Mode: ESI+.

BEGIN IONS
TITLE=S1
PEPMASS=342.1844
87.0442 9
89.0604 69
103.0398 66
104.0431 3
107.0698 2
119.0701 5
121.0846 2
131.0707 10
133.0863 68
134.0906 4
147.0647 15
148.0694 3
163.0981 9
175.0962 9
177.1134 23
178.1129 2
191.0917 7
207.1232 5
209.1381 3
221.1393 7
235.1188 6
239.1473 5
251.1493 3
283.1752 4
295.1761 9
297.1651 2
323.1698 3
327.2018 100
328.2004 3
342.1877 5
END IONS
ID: Reads as magnesium adduct ion (MgC18H28N3S+). RT = 157 s

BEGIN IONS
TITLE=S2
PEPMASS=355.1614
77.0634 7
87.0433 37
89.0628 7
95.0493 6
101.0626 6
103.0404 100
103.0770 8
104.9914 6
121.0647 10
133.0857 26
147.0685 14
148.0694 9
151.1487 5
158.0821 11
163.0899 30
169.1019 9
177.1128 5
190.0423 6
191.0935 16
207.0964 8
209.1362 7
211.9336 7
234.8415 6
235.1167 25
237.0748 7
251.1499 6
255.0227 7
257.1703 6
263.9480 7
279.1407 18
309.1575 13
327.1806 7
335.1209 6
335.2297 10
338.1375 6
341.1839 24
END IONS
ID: Best ion formula, uncertain: C14H27O10+. This scan alone may not settle the call. RT = 158 s

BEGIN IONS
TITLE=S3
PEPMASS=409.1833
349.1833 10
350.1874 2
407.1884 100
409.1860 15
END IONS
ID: Composition C16H34KO9+; not identified further. Another ion of the same compound would help confirm this. Some main peaks are unassigned, so the spectrum may be mixed. RT = 162 s

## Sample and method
Organism or sample type: Homo sapiens
Mass spectrometer: maXis impact HD
Run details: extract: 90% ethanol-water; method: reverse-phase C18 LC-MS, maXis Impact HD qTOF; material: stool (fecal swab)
Study: American Gut Phase 1 - Metabolomics
Repository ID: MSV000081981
